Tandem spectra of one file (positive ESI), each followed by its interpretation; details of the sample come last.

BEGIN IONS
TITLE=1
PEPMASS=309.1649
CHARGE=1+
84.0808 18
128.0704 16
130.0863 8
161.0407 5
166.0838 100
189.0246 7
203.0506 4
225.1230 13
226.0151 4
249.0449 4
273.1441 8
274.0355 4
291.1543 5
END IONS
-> Main product ions: 291.1543 C12H23N2O6+, 273.1441 C12H21N2O5+, 225.1230 C11H17N2O3+, 130.0863 C6H12NO2+, 128.0704 C6H10NO2+, 84.0808 C5H10N+. Tentatively fructosyl-lysine, NC(CCCCNCC(=O)C(O)C(O)C(O)CO)C(=O)O or a related isomer (C12H24N2O7, [M+H]+). (p = 0.52). It comes off at 16 s.
Possible structures for C12H24N2O7 [M+H]+ (probability): 0.33 fructosyl-lysine, NC(CCCCNCC(=O)C(O)C(O)C(O)CO)C(=O)O | 0.67 other

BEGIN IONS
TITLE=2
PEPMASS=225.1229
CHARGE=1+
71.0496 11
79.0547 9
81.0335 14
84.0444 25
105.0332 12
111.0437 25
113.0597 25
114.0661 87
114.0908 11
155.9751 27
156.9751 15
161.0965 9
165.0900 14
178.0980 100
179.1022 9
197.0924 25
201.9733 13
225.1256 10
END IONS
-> Best ion formula, uncertain: C11H17N2O3+. It comes off at 3 s.

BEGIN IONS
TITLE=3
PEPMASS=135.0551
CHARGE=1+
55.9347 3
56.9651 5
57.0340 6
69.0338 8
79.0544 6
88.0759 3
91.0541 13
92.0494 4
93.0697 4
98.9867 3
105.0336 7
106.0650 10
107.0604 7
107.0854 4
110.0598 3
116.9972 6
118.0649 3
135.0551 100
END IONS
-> Fragments: 107.0604 C6H7N2+, 79.0544 C6H7+, 69.0338 C4H5O+. Composition C7H7N2O+; not identified further. It comes off at 9 s.

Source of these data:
Organism or sample type: Homo sapiens
Mass spectrometer: Q Exactive
Study design: Urine from children with or without type 1 diabetes and with normal weight or overweight was profiled by untargeted LC-MS/MS. The dataset served as a test set for Ion Identity Molecular Networking. Solvent blanks were included.
Clinical group: type 1 diabetes, overweight
Material: urine
Method: C18 RP-UHPLC, positive mode, Q Exactive
Project: IIN - Seed Urine Data
